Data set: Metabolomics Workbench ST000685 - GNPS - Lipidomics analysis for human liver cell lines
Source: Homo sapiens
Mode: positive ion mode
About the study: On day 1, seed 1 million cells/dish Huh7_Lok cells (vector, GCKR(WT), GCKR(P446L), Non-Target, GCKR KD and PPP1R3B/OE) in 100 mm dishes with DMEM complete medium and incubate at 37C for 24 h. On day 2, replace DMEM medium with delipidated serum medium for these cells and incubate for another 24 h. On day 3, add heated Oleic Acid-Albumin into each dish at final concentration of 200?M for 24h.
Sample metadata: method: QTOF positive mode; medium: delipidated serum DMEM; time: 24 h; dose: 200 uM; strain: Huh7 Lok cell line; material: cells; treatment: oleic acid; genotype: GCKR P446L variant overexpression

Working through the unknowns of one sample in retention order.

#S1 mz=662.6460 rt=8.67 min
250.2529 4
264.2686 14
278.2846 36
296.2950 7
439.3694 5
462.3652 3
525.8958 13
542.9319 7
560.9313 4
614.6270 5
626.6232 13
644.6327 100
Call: Tentatively the lipid Cer 43:2;O2 (C43H83NO3, [M+H]+). Confidence 0.57.
Annotated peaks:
  250.2529 C17H32N+
  264.2686 C18H34N+
  278.2846 C19H36N+
  296.2950 C19H38NO+
  626.6232 C43H80NO+
  644.6327 C43H82NO2+

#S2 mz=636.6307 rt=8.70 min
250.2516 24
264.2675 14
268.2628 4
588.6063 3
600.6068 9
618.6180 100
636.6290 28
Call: Tentatively the lipid Cer 41:1;O2 (C41H81NO3, [M+H]+). Confidence 0.54.
Annotated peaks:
  250.2516 C17H32N+
  264.2675 C18H34N+
  600.6068 C41H78NO+
  618.6180 C41H80NO2+
  636.6290 C41H82NO3+ (precursor)

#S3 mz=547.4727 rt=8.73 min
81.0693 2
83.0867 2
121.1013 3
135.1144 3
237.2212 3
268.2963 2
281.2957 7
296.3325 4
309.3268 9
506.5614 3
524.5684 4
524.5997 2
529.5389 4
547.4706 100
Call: Ion formula probably C35H63O4+.

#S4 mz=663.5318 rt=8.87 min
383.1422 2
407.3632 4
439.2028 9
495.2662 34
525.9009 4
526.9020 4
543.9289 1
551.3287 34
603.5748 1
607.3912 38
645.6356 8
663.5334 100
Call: The ion is C39H76KO5+. This ion alone may not settle the call.

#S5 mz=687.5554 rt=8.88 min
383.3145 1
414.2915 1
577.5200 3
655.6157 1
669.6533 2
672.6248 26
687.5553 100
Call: Ion formula probably C41H76NaO6+. This ion alone may not settle the call.

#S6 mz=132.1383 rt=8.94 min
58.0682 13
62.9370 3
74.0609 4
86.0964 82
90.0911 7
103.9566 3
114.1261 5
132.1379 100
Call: C7H18NO+; most likely C7H17NO as [M+H]+. No structure assigned. Likely class: Organonitrogen compounds. Confidence 0.90.
Annotated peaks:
  74.0609 C3H8NO+
  86.0964 C5H12N+
  90.0911 C4H12NO+
  132.1379 C7H18NO+ (precursor)

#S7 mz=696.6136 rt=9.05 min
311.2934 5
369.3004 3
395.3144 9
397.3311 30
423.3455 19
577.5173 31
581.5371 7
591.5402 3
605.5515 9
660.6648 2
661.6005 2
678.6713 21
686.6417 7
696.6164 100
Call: Ion formula probably C42H82NO6+. Likely class: Glycerolipids. Confidence 0.90.
Annotated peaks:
  311.2934 C20H39O2+
  369.3004 C22H41O4+
  395.3144 C24H43O4+
  397.3311 C24H45O4+
  423.3455 C26H47O4+
  577.5173 C37H69O4+
  696.6164 C42H82NO6+ (precursor)

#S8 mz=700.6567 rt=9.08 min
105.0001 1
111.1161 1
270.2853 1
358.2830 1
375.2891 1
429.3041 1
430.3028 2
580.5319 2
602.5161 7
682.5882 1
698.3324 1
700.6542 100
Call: The ion is C44H87NNaO3+. This ion alone may not settle the call.

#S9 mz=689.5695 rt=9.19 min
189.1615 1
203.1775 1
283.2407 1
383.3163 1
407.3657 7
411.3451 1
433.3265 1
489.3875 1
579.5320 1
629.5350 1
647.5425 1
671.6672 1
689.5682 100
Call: Ion formula probably C41H78NaO6+.

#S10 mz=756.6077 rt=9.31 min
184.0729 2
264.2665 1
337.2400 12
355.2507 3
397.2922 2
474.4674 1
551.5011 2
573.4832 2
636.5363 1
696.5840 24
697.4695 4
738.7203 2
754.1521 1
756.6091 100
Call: Ion formula probably C47H82NO6+. A better scan would help confirm this.

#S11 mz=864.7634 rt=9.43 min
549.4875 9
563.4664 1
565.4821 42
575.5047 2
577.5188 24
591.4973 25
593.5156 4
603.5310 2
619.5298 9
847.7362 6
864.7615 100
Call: Ion formula probably C53H102NO7+.
Annotated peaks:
  549.4875 C35H65O4+
  565.4821 C35H65O5+
  577.5188 C37H69O4+
  591.4973 C37H67O5+
  593.5156 C37H69O5+
  603.5310 C39H71O4+
  619.5298 C39H71O5+
  847.7362 C53H99O7+
  864.7615 C53H102NO7+ (precursor)

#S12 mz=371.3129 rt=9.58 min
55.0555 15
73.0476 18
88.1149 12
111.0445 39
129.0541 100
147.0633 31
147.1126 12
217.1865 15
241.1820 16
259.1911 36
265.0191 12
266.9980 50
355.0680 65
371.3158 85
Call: C22H43O4+; most likely C22H42O4 as [M+H]+. No structure assigned.

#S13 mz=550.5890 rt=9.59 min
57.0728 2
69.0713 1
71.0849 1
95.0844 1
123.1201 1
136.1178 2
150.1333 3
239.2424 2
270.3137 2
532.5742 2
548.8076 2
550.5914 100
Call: Ion formula probably C37H76NO+. A better scan would help confirm this.

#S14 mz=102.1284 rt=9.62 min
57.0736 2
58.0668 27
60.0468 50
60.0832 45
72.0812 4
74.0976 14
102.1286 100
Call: Ion formula probably C6H16N+. Much of the strong signal is not assigned to this ion.

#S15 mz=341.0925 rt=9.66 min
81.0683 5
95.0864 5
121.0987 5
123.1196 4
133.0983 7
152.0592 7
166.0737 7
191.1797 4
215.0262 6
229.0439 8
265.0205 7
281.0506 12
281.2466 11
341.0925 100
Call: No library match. No formula scored well.

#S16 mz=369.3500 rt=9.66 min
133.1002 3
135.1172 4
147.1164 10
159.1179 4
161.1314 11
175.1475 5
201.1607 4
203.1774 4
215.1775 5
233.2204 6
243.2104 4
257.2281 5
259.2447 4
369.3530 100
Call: [M+H-2H2O]+ of C27H48O2; a weak lead is 5beta-cholestane-3alpha,7alpha-diol, CC(C)CCCC(C)C1CCC2C3C(O)CC4CC(O)CCC4(C)C3CCC12C or something close to it. Likely class: Steroids and steroid derivatives. Confidence 0.51.
Annotated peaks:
  133.1002 C10H13+
  135.1172 C10H15+
  147.1164 C11H15+
  161.1314 C12H17+
  175.1475 C13H19+
  203.1774 C15H23+
  215.1775 C16H23+
  243.2104 C18H27+
  369.3530 C27H45+ (precursor)
Ranked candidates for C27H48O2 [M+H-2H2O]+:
  5-beta-cholestan-3-beta,6-beta-diol, CC(C)CCCC(C)C1CCC2C3CC(O)C4CC(O)CCC4(C)C3CCC12C: 13%
  CC(C)CCCC(C)C1CCC2C3CCC4CC(O)CC(O)C4(C)C3CCC12C: 6%
  5beta-cholestane-3alpha,7alpha-diol, CC(C)CCCC(C)C1CCC2C3C(O)CC4CC(O)CCC4(C)C3CCC12C: 5%
  5alpha-Hydroxycholesterol, CC(C)CCCC(C)C1CCC2C3CCC4(O)CC(O)CCC4(C)C3CCC12C: 5%
  other: 71%

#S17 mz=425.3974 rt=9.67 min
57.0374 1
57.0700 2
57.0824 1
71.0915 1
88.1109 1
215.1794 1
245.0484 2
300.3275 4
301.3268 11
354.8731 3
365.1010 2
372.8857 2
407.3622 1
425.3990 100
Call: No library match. No formula scored well. Low-mass fragments fit 88.1109 C5H14N+, 57.0700 C4H9+.

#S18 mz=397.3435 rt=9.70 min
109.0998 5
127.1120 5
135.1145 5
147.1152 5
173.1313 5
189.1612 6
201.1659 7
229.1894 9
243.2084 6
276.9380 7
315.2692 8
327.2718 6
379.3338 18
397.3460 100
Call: Ion formula probably C28H45O+. Confidence 0.66.
Annotated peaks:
  109.0998 C8H13+
  127.1120 C8H15O+
  147.1152 C11H15+
  173.1313 C13H17+
  243.2084 C18H27+
  315.2692 C22H35O+
  379.3338 C28H43+
  397.3460 C28H45O+ (precursor)
Ranked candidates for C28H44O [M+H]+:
  ergosta-5,7,24(28)-trien-3beta-ol, C=C(CCC(C)C1CCC2C3=CC=C4CC(O)CCC4(C)C3CCC21C)C(C)C: 11%
  Ergosta-5,24(28),25-trien-3-ol, C=C(C)C(=C)CCC(C)C1CCC2C3CC=C4CC(O)CCC4(C)C3CCC12C: 4%
  other: 85%

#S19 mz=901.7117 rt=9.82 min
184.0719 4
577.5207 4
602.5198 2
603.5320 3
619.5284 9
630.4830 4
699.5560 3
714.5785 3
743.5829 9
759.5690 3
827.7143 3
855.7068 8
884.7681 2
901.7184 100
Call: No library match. No formula scored well. Neutral losses: CH2O2 to 855.7068.

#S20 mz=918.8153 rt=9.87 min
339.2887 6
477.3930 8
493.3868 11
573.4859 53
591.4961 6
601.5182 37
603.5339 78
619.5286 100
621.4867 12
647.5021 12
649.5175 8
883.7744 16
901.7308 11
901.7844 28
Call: Ion formula probably C57H108NO7+.
Annotated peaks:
  339.2887 C21H39O3+
  477.3930 C30H53O4+
  493.3868 C30H53O5+
  573.4859 C37H65O4+
  591.4961 C37H67O5+
  601.5182 C39H69O4+
  603.5339 C39H71O4+
  619.5286 C39H71O5+
  883.7744 C57H103O6+
  901.7844 C57H105O7+

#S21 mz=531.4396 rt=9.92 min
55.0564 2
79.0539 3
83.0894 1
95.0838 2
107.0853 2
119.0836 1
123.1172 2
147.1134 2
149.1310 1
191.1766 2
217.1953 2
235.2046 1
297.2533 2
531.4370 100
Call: Ion formula probably C34H59O4+.

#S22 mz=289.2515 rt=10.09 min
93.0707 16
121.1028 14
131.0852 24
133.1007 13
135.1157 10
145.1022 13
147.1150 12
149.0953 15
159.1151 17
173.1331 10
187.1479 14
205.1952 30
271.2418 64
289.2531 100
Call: Tentatively the lipid FA 20:3 (C20H34O2, [M+H-H2O]+). Confidence 0.52.
Annotated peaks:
  131.0852 C10H11+
  133.1007 C10H13+
  135.1157 C10H15+
  149.0953 C10H13O+
  173.1331 C13H17+
  187.1479 C14H19+
  205.1952 C15H25+
  271.2418 C20H31+
  289.2531 C20H33O+ (precursor)

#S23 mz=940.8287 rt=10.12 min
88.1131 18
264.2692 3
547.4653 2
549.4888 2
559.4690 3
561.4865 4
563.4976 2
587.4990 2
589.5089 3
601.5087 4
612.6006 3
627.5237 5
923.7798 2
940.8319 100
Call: Ion formula probably C60H110NO6+. Confidence 0.84.
Annotated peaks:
  264.2692 C18H34N+
  559.4690 C36H63O4+
  561.4865 C36H65O4+
  563.4976 C36H67O4+
  587.4990 C38H67O4+
  601.5087 C38H67NO4+•
  627.5237 C40H69NO4+•
  940.8319 C60H110NO6+ (precursor)

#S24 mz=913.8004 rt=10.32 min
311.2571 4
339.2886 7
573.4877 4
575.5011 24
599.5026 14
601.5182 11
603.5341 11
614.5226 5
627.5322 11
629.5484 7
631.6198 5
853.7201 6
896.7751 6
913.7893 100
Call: Ion formula probably C57H105N2O6+. This ion alone may not settle the call. Confidence 0.87.
Annotated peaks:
  311.2571 C19H35O3+
  339.2886 C21H39O3+
  573.4877 C37H65O4+
  599.5026 C39H67O4+
  601.5182 C39H69O4+
  603.5341 C39H71O4+
  631.6198 C46H79+
  853.7201 C55H97O6+
  913.7893 C57H105N2O6+ (precursor)

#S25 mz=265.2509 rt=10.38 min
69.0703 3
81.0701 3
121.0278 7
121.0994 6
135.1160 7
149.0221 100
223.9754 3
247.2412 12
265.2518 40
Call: The ion is C18H33O+. Much of the strong signal is not assigned to this ion.

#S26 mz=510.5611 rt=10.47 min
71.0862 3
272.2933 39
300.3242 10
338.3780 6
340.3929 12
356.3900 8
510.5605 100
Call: C34H72NO+; most likely C34H72NO as [M]+. No structure assigned. Confidence 0.76.
Annotated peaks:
  71.0862 C5H11+
  272.2933 C17H38NO+
  300.3242 C19H42NO+
  338.3780 C23H48N+
  340.3929 C23H50N+
  510.5605 C34H72NO+ (precursor)
Ranked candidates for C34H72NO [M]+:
  CCCCCCCCCCCCCCCCC[N+](CCO)(CCCC)CCCCCCCCCCC (in silico): 14%
  other: 86%

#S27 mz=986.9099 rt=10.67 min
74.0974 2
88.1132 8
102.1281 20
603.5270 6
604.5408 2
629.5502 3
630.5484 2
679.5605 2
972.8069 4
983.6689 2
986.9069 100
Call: The ion is C63H120NO6+. Likely class: Glycerolipids. A better scan would help confirm this. Confidence 0.97.
Annotated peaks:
  604.5408 C39H72O4+•
  629.5502 C41H73O4+
  986.9069 C63H120NO6+ (precursor)

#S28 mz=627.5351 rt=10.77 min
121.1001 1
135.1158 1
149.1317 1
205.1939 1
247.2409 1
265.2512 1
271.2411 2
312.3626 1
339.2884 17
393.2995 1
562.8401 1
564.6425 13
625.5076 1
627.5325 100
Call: Ion formula probably C41H71O4+. Confidence 0.73.
Annotated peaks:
  121.1001 C9H13+
  135.1158 C10H15+
  205.1939 C15H25+
  247.2409 C18H31+
  265.2512 C18H33O+
  271.2411 C20H31+
  339.2884 C21H39O3+
  393.2995 C24H41O4+
  627.5325 C41H71O4+ (precursor)

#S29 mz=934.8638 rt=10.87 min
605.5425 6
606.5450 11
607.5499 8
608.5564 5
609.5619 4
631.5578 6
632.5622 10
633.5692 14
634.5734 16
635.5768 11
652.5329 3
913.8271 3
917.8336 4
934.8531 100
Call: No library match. No formula scored well. Neutral losses: NH3 to 917.8336.
